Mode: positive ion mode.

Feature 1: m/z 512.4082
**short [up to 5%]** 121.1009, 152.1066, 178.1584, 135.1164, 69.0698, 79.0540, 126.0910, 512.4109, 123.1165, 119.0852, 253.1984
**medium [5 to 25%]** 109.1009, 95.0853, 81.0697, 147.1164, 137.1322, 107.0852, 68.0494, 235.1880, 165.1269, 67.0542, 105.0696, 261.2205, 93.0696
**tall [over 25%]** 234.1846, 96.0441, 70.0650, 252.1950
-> Best ion formula, uncertain: C33H54NO3+. (p = 0.63). Observed at 8.8 min.
Assigned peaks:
m/z 67.0542 C5H7+
m/z 68.0494 C4H6N+
m/z 70.0650 C4H8N+
m/z 81.0697 C6H9+
m/z 93.0696 C7H9+
m/z 95.0853 C7H11+
m/z 96.0441 C5H6NO+
m/z 105.0696 C8H9+
m/z 107.0852 C8H11+
m/z 109.1009 C8H13+
m/z 137.1322 C10H17+
m/z 147.1164 C11H15+
m/z 165.1269 C11H17O+
m/z 234.1846 C15H24NO+
m/z 252.1950 C15H26NO2+
m/z 261.2205 C18H29O+
m/z 512.4109 C33H54NO3+ precursor

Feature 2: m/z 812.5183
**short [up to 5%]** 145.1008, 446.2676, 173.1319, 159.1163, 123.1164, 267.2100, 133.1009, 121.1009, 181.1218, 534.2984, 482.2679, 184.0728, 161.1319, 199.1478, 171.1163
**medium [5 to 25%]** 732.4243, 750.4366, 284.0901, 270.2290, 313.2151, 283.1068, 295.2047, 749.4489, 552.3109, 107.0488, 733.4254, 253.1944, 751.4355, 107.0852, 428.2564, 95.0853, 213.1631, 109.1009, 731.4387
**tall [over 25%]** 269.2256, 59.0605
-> Low-mass fragments fit 109.1009 C8H13+, 107.0852 C8H11+, 107.0488 C7H7O+, 95.0853 C7H11+, 59.0605 C2H7N2+. Observed at 8.8 min.

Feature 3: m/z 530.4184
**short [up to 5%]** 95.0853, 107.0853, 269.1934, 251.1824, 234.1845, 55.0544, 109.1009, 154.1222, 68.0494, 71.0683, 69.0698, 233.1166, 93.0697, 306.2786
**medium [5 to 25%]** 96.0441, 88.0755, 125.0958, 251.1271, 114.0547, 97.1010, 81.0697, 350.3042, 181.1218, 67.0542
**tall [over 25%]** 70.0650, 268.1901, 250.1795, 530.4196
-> Likely formula C33H55NO4 ([M+H]+, ion C33H56NO4+). Likely class: Fatty Acyls. (p = 0.82). Observed at 8.9 min.
Assigned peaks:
m/z 67.0542 C5H7+
m/z 70.0650 C4H8N+
m/z 81.0697 C6H9+
m/z 88.0755 C4H10NO+
m/z 95.0853 C7H11+
m/z 96.0441 C5H6NO+
m/z 97.1010 C7H13+
m/z 114.0547 C5H8NO2+
m/z 125.0958 C8H13O+
m/z 181.1218 C11H17O2+
m/z 250.1795 C15H24NO2+
m/z 251.1271 C14H19O4+
m/z 268.1901 C15H26NO3+
m/z 350.3042 C22H40NO2+
m/z 530.4196 C33H56NO4+ precursor

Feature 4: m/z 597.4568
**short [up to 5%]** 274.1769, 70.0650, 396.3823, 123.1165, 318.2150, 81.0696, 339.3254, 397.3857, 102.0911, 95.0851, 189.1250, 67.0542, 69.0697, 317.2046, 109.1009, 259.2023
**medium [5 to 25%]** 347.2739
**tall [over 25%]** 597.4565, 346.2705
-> Low-mass fragments fit 123.1165 C9H15+, 70.0650 C4H8N+. Observed at 8.9 min.

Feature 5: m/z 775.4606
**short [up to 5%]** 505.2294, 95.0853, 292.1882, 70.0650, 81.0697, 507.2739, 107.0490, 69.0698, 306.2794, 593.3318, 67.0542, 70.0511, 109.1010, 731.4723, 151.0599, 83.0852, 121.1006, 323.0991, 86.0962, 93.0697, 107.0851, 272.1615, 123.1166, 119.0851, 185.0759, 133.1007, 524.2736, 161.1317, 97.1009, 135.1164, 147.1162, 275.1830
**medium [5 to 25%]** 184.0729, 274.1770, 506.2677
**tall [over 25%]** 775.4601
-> Precursor loses CO2 to 731.4723. Low-mass fragments fit 161.1317 C12H17+, 151.0599 C5H11O5+, 147.1162 C11H15+, 135.1164 C10H15+, 133.1007 C10H13+, 123.1166 C9H15+, 121.1006 C9H13+, 119.0851 C9H11+, 109.1010 C8H13+, 107.0851 C8H11+, 107.0490 C7H7O+, 97.1009 C7H13+, 95.0853 C7H11+, 93.0697 C7H9+, 86.0962 C5H12N+, 83.0852 C6H11+, 81.0697 C6H9+, 70.0650 C4H8N+, 69.0698 C5H9+, 67.0542 C5H7+. Commonly read as 70.0650 (proline immonium), though other structures fit. Observed at 8.9 min.

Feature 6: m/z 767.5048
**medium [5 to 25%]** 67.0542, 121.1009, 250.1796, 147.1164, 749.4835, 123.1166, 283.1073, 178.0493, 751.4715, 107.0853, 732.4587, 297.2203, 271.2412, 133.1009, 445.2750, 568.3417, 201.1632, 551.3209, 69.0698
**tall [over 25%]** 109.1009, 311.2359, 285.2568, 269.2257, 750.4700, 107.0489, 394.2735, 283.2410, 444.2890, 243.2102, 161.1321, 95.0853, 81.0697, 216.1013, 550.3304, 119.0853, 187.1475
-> Low-mass fragments fit 161.1321 C12H17+, 147.1164 C11H15+, 133.1009 C10H13+, 123.1166 C9H15+, 121.1009 C9H13+, 119.0853 C9H11+, 109.1009 C8H13+, 107.0853 C8H11+, 107.0489 C7H7O+, 95.0853 C7H11+, 81.0697 C6H9+, 69.0698 C5H9+, 67.0542 C5H7+. Observed at 9.0 min.

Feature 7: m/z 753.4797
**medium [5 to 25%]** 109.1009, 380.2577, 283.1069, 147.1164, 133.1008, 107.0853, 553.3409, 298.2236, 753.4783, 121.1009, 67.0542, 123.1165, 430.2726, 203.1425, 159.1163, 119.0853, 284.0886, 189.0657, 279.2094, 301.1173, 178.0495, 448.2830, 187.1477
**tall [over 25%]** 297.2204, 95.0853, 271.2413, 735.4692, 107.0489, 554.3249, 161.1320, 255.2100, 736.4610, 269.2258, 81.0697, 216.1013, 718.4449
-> Precursor loses H2O to 735.4692. Low-mass fragments fit 161.1320 C12H17+, 159.1163 C12H15+, 147.1164 C11H15+, 133.1008 C10H13+, 123.1165 C9H15+, 121.1009 C9H13+, 119.0853 C9H11+, 109.1009 C8H13+, 107.0853 C8H11+, 107.0489 C7H7O+, 95.0853 C7H11+, 81.0697 C6H9+, 67.0542 C5H7+. Candidate ion formulas, none certain: C47H65N2O6+ (score 0.13, explains 95%). Observed at 9.0 min.

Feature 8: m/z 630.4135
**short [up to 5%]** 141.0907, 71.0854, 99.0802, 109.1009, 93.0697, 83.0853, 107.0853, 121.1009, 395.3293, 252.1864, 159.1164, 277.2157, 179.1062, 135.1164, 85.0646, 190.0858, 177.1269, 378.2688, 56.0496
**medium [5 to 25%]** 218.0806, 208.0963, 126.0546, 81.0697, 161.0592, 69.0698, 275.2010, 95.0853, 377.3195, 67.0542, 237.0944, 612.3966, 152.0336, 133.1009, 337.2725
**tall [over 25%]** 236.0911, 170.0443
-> Candidate ion formulas, none certain: C40H56NO5+ (score 0.51, explains 88%). If C40H56NO5+: fragments: 377.3195 C28H41+, 337.2725 C21H37O3+, 236.0911 C12H14NO4+, 218.0806 C12H12NO3+, 208.0963 C11H14NO3+, 170.0443 C7H8NO4+, 161.0592 C10H9O2+, 152.0336 C7H6NO3+, 141.0907 C8H13O2+, 133.1009 C10H13+, 126.0546 C6H8NO2+, 121.1009 C9H13+, 109.1009 C8H13+, 107.0853 C8H11+, 99.0802 C6H11O+, 95.0853 C7H11+, 93.0697 C7H9+, 83.0853 C6H11+, 81.0697 C6H9+, 71.0854 C5H11+, 69.0698 C5H9+, 67.0542 C5H7+. Observed at 9.1 min.

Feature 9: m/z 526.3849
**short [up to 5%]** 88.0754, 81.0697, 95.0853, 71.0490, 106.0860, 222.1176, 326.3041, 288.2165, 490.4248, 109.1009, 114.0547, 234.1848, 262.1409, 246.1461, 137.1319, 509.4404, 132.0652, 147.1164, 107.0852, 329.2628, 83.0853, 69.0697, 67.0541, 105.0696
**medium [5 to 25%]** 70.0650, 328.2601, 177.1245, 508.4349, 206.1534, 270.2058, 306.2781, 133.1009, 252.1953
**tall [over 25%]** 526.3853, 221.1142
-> Best ion formula, uncertain: C31H53NNaO4+. This ion alone may not settle the call. (p = 0.84). Observed at 9.1 min.
Assigned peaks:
m/z 70.0650 C4H8N+
m/z 71.0490 C4H7O+
m/z 81.0697 C6H9+
m/z 88.0754 C4H10NO+
m/z 95.0853 C7H11+
m/z 106.0860 C4H12NO2+
m/z 109.1009 C8H13+
m/z 114.0547 C5H8NO2+
m/z 133.1009 C10H13+
m/z 177.1245 C10H18NaO+
m/z 206.1534 C13H20NO+
m/z 221.1142 C11H18NaO3+
m/z 252.1953 C15H26NO2+
m/z 270.2058 C15H28NO3+
m/z 288.2165 C15H30NO4+
m/z 306.2781 C20H36NO+
m/z 326.3041 C20H40NO2+
m/z 328.2601 C20H35NNaO+
m/z 526.3853 C31H53NNaO4+ precursor

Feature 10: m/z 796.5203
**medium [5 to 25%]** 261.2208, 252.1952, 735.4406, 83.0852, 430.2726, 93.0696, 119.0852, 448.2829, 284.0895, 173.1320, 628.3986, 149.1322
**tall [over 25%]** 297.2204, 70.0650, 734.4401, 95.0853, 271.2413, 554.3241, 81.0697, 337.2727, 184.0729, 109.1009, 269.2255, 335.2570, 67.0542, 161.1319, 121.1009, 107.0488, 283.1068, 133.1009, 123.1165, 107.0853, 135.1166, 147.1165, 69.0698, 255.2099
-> Low-mass fragments fit 173.1320 C13H17+, 161.1319 C12H17+, 149.1322 C11H17+, 147.1165 C11H15+, 135.1166 C10H15+, 133.1009 C10H13+, 123.1165 C9H15+, 121.1009 C9H13+, 119.0852 C9H11+, 109.1009 C8H13+, 107.0853 C8H11+, 107.0488 C7H7O+, 95.0853 C7H11+, 93.0696 C7H9+, 83.0852 C6H11+, 81.0697 C6H9+, 70.0650 C4H8N+, 69.0698 C5H9+, 67.0542 C5H7+. Commonly read as 70.0650 (proline immonium), though other structures fit. Observed at 9.1 min.

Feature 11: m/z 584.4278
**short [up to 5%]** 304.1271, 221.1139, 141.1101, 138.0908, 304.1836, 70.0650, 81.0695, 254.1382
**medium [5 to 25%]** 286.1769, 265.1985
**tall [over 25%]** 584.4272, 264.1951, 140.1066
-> Likely formula C34H59NO5 ([M+Na]+, ion C34H59NNaO5+). This ion alone may not settle the call. (p = 0.72). Observed at 9.2 min.
Assigned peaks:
m/z 140.1066 C8H14NO+
m/z 264.1951 C16H26NO2+
m/z 286.1769 C16H25NNaO2+
m/z 584.4272 C34H59NNaO5+ precursor

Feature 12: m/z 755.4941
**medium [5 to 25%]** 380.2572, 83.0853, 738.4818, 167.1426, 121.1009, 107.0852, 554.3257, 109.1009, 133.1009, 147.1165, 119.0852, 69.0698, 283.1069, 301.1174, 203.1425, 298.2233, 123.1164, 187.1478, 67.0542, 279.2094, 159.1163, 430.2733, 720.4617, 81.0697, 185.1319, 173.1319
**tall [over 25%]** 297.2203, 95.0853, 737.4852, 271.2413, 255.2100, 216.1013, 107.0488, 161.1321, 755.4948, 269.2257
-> Precursor loses H2O to 737.4852. Low-mass fragments fit 173.1319 C13H17+, 167.1426 C11H19O+, 161.1321 C12H17+, 159.1163 C12H15+, 147.1165 C11H15+, 133.1009 C10H13+, 123.1164 C9H15+, 121.1009 C9H13+, 119.0852 C9H11+, 109.1009 C8H13+, 107.0852 C8H11+, 107.0488 C7H7O+, 95.0853 C7H11+, 83.0853 C6H11+, 81.0697 C6H9+, 69.0698 C5H9+, 67.0542 C5H7+. Candidate ion formulas, none certain: C42H67N4O8+ (score 0.30, explains 92%). Observed at 9.2 min.

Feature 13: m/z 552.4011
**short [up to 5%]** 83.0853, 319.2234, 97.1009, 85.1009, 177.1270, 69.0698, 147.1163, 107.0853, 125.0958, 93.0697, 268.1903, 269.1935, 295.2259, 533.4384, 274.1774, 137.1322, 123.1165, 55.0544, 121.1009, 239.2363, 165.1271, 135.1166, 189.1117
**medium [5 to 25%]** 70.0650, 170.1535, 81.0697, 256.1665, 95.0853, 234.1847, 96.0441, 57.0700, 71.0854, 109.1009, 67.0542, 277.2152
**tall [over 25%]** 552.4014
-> Low-mass fragments fit 170.1535 C10H20NO+, 165.1271 C11H17O+, 147.1163 C11H15+, 137.1322 C10H17+, 135.1166 C10H15+, 125.0958 C8H13O+, 123.1165 C9H15+, 121.1009 C9H13+, 109.1009 C8H13+, 107.0853 C8H11+, 97.1009 C7H13+, 96.0441 C5H6NO+, 95.0853 C7H11+, 93.0697 C7H9+, 85.1009 C6H13+, 83.0853 C6H11+, 81.0697 C6H9+, 71.0854 C5H11+, 70.0650 C4H8N+, 69.0698 C5H9+, 67.0542 C5H7+, 57.0700 C4H9+, 55.0544 C4H7+. Commonly read as 70.0650 (proline immonium), though other structures fit. Candidate ion formulas, none certain: C28H59NO7P+ (score 0.50, explains 96%). Observed at 9.3 min.

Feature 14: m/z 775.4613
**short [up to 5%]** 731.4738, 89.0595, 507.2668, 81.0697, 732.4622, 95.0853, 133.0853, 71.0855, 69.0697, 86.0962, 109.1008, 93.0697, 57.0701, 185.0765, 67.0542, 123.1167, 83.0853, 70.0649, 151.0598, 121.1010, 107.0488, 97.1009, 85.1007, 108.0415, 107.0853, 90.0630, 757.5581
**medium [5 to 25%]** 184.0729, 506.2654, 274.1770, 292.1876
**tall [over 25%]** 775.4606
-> Precursor loses CO2 to 731.4738. Low-mass fragments fit 151.0598 C5H11O5+, 133.0853 C6H13O3+, 123.1167 C9H15+, 109.1008 C8H13+, 95.0853 C7H11+, 93.0697 C7H9+, 89.0595 C4H9O2+, 86.0962 C5H12N+, 83.0853 C6H11+, 81.0697 C6H9+, 71.0855 C5H11+, 70.0649 C4H8N+, 69.0697 C5H9+, 67.0542 C5H7+, 57.0701 C4H9+. Commonly read as 89.0595 (polyethylene glycol unit), though other structures fit. Observed at 9.3 min.

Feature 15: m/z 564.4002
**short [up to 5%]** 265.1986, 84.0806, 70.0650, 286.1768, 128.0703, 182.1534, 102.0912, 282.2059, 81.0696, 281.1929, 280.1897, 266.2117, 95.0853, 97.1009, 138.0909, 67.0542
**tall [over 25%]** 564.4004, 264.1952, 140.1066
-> Likely formula C31H59NO5 ([M+K]+, ion C31H59KNO5+). This ion alone may not settle the call. (p = 0.80). Observed at 9.3 min.
Assigned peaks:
m/z 70.0650 C4H8N+
m/z 84.0806 C5H10N+
m/z 102.0912 C5H12NO+
m/z 128.0703 C6H10NO2+
m/z 140.1066 C8H14NO+
m/z 182.1534 C11H20NO+
m/z 264.1952 C16H26NO2+
m/z 282.2059 C16H28NO3+
m/z 286.1768 C13H29KNO3+
m/z 564.4004 C31H59KNO5+ precursor

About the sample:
Study organism: Alternaria
Instrument: Q Exactive
Time: 3 weeks
Extract: ethyl acetate
Method: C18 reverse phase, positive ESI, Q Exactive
Material: fungal culture extract
Study: Chemical and Genetic Fungal Diversity
MassIVE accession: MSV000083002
